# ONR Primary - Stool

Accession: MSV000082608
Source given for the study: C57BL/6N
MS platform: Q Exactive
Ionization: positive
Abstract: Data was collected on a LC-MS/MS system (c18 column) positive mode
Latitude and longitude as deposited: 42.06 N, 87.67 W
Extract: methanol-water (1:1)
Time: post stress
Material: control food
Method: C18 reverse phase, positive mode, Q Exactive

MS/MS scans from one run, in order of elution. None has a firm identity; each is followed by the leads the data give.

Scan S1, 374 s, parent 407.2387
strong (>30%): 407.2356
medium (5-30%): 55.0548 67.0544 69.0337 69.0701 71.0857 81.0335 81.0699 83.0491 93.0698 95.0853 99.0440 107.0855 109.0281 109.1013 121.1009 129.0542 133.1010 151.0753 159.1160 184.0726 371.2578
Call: Formula candidates: C18H35N2O8+ 0.54. If C18H35N2O8+: fragments: 159.1160 C12H15+, 151.0753 C9H11O2+, 133.1010 C10H13+, 129.0542 C6H9O3+, 121.1009 C9H13+, 109.1013 C8H13+, 109.0281 C6H5O2+, 107.0855 C8H11+, 99.0440 C5H7O2+, 95.0853 C7H11+, 93.0698 C7H9+, 83.0491 C5H7O+, 81.0699 C6H9+, 81.0335 C5H5O+, 71.0857 C5H11+, 69.0701 C5H9+, 69.0337 C4H5O+, 67.0544 C5H7+, 55.0548 C4H7+. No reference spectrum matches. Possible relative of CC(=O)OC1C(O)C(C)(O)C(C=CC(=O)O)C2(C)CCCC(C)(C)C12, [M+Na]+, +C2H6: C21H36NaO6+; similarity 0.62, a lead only.

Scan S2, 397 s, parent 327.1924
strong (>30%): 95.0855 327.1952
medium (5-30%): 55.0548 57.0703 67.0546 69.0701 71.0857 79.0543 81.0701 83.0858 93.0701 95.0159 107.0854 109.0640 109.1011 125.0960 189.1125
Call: Small ions: 125.0960 C8H13O+, 109.1011 C8H13+, 107.0854 C8H11+, 95.0855 C7H11+, 93.0701 C7H9+, 83.0858 C6H11+, 81.0701 C6H9+, 79.0543 C6H7+, 71.0857 C5H11+, 69.0701 C5H9+, 67.0546 C5H7+, 57.0703 C4H9+, 55.0548 C4H7+. Formula candidates: C14H32O6P+ 0.48; C16H27N2O5+ 0.15. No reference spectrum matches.

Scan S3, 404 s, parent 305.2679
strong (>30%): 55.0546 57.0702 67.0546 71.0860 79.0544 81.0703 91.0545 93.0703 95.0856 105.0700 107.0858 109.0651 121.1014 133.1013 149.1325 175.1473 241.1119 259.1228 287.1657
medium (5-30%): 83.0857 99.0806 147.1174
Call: Formula candidates: C17H37O4+ 0.73. The first would be C17H36O4 as [M+H]+. If C17H37O4+: peaks explained: 149.1325 C11H17+, 147.1174 C11H15+, 133.1013 C10H13+, 121.1014 C9H13+, 109.0651 C7H9O+, 107.0858 C8H11+, 105.0700 C8H9+, 99.0806 C6H11O+, 95.0856 C7H11+, 93.0703 C7H9+, 91.0545 C7H7+, 83.0857 C6H11+, 81.0703 C6H9+, 79.0544 C6H7+, 71.0860 C5H11+, 67.0546 C5H7+, 57.0702 C4H9+, 55.0546 C4H7+. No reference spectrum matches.

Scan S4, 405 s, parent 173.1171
strong (>30%): 81.0700 [C6H9+ loss of C3H8O3] 95.0855 [C7H11+ loss of C2H6O3]
medium (5-30%): 67.0545 [C5H7+] 71.0494 [C4H7O+] 79.0544 [C6H7+ loss of C3H10O3] 103.0753 [C5H11O2+ loss of C4H6O] 117.0910 [C6H13O2+ loss of C3H4O] 123.0803 [C8H11O+ loss of CH6O2]
weak (<5%): 55.0547 [C4H7+] 57.0704 [C4H9+] 69.0701 [C5H9+] 71.0858 89.0596 90.9032 93.0698 96.0888 105.0698 131.0855 149.9402
Call: C9H17O3+; most likely C9H16O3 as [M+H]+. No structure assigned. (p = 0.87)

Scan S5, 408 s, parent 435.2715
strong (>30%): 375.2497 [C21H36NaO4+ loss of C2H4O2]
medium (5-30%): 57.0705 [C4H9+] 71.0860 [C5H11+] 81.0701 [C6H9+] 93.0702 [C7H9+] 95.0859 [C7H11+] 105.0699 [C8H9+] 107.0856 [C8H11+] 109.1014 [C8H13+] 119.0855 [C9H11+] 121.1012 [C9H13+] 125.0961 [C8H13O+] 133.1011 [C10H13+] 135.1171 [C10H15+] 145.1015 [C11H13+] 147.1168 [C11H15+] 155.0107 157.1013 [C12H13+] 161.0965 [C11H13O+] 185.1332 [C14H17+] 269.1897 315.1967 [C20H27O3+]
Call: Ion formula probably C23H40NaO6+. (p = 0.51)

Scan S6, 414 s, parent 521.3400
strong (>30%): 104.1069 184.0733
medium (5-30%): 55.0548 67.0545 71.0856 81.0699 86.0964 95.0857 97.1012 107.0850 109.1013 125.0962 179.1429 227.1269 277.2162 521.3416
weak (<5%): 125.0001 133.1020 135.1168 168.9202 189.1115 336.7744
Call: Small ions: 125.0962 C8H13O+, 109.1013 C8H13+, 107.0850 C8H11+, 104.1069 C5H14NO+, 97.1012 C7H13+, 95.0857 C7H11+, 86.0964 C5H12N+, 81.0699 C6H9+, 71.0856 C5H11+, 67.0545 C5H7+, 55.0548 C4H7+. Often a marker: 104.1069 (choline); isomers are possible. Formula candidates: C29H49N2O4S+ 0.45. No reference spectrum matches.

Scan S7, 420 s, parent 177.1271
strong (>30%): 93.0698 [C7H9+ loss of C5H8O] 95.0855 [C7H11+ loss of C5H6O] 107.0854 [C8H11+ loss of C4H6O] 117.0334 121.1012 [C9H13+ loss of C3H4O] 135.1167 [C10H15+ loss of C2H2O] 145.0284 177.1272 [C12H17O+ (precursor)]
medium (5-30%): 67.0546 [C5H7+] 69.0701 [C5H9+] 79.0544 [C6H7+ loss of C6H10O] 81.0702 [C6H9+ loss of C6H8O] 91.0542 [C7H7+ loss of C5H10O] 109.1010 [C8H13+ loss of C4H4O] 117.0696 [C9H9+ loss of C3H8O] 119.0489 [C8H7O+ loss of C4H10] 131.0853 [C10H11+ loss of C2H6O] 133.1011 [C10H13+ loss of C2H4O] 146.0321 149.0594 153.9358 159.1168 [C12H15+ loss of H2O]
Call: Ion formula C12H17O+; adduct and structure open. This ion alone may not settle the call. (p = 0.96)

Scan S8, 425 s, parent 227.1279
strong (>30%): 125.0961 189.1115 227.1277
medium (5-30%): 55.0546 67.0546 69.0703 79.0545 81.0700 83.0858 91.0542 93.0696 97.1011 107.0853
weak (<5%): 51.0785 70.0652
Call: Precursor loses C6H10O4 to 81.0700. Small ions: 125.0961 C8H13O+, 107.0853 C8H11+, 97.1011 C7H13+, 93.0696 C7H9+, 91.0542 C7H7+, 83.0858 C6H11+, 81.0700 C6H9+, 79.0545 C6H7+, 70.0652 C4H8N+, 69.0703 C5H9+, 67.0546 C5H7+, 55.0546 C4H7+. Often a marker: 91.0542 (benzyl or tropylium); isomers are possible. Formula: undetermined. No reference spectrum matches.

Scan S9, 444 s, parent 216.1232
strong (>30%): 151.9383 198.1118 [C10H16NO3+ loss of H2O] 216.1237 [C10H18NO4+ (precursor)]
medium (5-30%): 71.0495 [C4H7O+] 126.0912 [C7H12NO+ loss of C3H6O3] 133.9278
weak (<5%): 61.9762 70.0655 [C4H8N+] 92.9008 187.1478
Call: C10H18NO4+; most likely C10H17NO4 as [M+H]+. No structure assigned. (p = 0.70)

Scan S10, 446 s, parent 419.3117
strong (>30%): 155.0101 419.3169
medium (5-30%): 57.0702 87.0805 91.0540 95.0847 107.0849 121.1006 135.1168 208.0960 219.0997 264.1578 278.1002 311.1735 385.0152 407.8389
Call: Small ions: 135.1168 C10H15+, 121.1006 C9H13+, 107.0849 C8H11+, 91.0540 C7H7+, 87.0805 C5H11O+, 57.0702 C4H9+. Often a marker: 91.0540 (benzyl or tropylium); isomers are possible. Formula: undetermined. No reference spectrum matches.

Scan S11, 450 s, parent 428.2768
strong (>30%): 428.2765 [C24H39NNaO4+ (precursor)]
medium (5-30%): 69.0701 [C5H9+] 120.0807 [C8H10N+] 314.2076 [C18H29NNaO2+] 384.2860 [C23H39NNaO2+ loss of CO2]
weak (<5%): 54.9739 61.8967 77.9940 166.0862 [C9H12NO2+] 281.0491 372.9503
Call: C24H39NNaO4+; most likely C24H39NO4 as [M+Na]+. No structure assigned. (p = 0.72)

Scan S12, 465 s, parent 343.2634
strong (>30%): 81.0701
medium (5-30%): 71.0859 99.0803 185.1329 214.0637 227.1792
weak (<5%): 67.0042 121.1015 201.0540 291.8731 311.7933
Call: Formula candidates: C23H35O2+ 0.87. If C23H35O2+: fragment formulas: 227.1792 C17H23+, 185.1329 C14H17+, 99.0803 C6H11O+, 81.0701 C6H9+, 71.0859 C5H11+. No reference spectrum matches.

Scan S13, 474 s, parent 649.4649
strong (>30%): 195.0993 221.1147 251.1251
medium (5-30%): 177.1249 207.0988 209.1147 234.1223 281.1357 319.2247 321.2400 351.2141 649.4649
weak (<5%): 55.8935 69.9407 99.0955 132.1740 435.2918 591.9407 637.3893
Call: Formula candidates: C36H66NaO8+ 0.59. The first would be C36H66O8 as [M+Na]+. If C36H66NaO8+: main product ions: 351.2141 C18H32NaO5+, 321.2400 C18H34NaO3+, 319.2247 C18H32NaO3+, 281.1357 C13H22NaO5+, 251.1251 C12H20NaO4+, 221.1147 C11H18NaO3+, 209.1147 C10H18NaO3+, 207.0988 C10H16NaO3+, 195.0993 C9H16NaO3+, 177.1249 C10H18NaO+. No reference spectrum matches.

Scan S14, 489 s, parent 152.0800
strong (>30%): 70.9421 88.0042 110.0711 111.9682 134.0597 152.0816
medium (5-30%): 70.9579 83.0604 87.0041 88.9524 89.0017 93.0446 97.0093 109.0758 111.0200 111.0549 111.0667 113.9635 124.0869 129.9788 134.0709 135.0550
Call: Small ions: 134.0709 C7H8N3+, 124.0869 C6H10N3+, 111.0549 C5H7N2O+, 110.0711 C5H8N3+, 109.0758 C6H9N2+, 93.0446 C5H5N2+, 83.0604 C4H7N2+. Often a marker: 110.0711 (histidine immonium); isomers are possible. Formula: undetermined. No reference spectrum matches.

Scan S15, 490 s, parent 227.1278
strong (>30%): 90.9766 97.1010 [C7H13+] 227.1282 [C12H19O4+ (precursor)]
medium (5-30%): 55.0545 [C4H7+] 79.0541 [C6H7+] 83.0856 [C6H11+] 91.0543 [C7H7+] 100.8620 107.0854 [C8H11+] 117.1510 125.0962 [C8H13O+] 151.0728 184.2056 189.1125 [C9H17O4+ loss of C3H2] 200.2333
Call: Ion formula C12H19O4+; adduct and structure open. (p = 0.99)

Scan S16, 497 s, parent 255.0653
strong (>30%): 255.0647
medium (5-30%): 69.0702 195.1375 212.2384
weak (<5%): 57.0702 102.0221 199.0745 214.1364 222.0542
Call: Small ions: 69.0702 C5H9+, 57.0702 C4H9+. Formula: undetermined. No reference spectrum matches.

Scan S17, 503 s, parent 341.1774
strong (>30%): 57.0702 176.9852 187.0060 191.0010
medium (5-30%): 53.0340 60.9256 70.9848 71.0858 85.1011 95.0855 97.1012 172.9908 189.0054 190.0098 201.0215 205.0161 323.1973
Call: Small ions: 97.1012 C7H13+, 95.0855 C7H11+, 85.1011 C6H13+, 71.0858 C5H11+, 57.0702 C4H9+. Formula: undetermined. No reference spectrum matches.

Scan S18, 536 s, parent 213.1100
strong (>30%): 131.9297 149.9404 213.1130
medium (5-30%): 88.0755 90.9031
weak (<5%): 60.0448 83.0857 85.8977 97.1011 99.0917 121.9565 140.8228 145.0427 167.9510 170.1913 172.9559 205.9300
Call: Reads as inorganic or metal-containing ion. (p = 0.80)

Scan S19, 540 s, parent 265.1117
strong (>30%): 122.0711 [C6H8N3+] 149.0821 [C7H9N4+] 265.1125 [C12H17N4OS+ (precursor)]
medium (5-30%): 81.0448 [C4H5N2+] 107.1050 144.0475 [C6H10NOS+] 150.0896 [C7H10N4+•] 169.9728
weak (<5%): 70.0048 86.0737 153.8139
Call: Likely Thiamine, Cc1ncc(C[n+]2csc(CCO)c2C)c(N)n1 (C12H17N4OS, [M]+). Class: Diazines. (p = 0.79).
Ranked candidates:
Thiamine, Cc1ncc(C[n+]2csc(CCO)c2C)c(N)n1 as [M]+ (0.79)
Cc1nc(N)cc(C[n+]2csc(CCO)c2C)n1 as [M]+ (0.07)
CC1=C(CCO)SC2Nc3nc(C)ncc3CN12 as [M+H]+ (0.04)
something else (0.10)

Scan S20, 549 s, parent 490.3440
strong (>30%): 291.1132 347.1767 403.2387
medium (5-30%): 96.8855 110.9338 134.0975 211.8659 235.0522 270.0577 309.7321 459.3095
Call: Formula candidates: C29H49NO3P+ 0.14. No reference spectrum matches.

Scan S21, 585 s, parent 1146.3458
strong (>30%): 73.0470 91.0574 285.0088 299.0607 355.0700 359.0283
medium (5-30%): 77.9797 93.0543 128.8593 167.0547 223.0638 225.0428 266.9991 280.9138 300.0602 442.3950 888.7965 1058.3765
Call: Reads as siloxane background ion. (p = 0.95)

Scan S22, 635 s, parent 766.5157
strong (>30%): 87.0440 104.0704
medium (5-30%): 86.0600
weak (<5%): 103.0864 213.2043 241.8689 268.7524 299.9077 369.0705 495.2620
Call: Small ions: 104.0704 C4H10NO2+, 87.0440 C4H7O2+, 86.0600 C4H8NO+. Formula: undetermined. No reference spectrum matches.
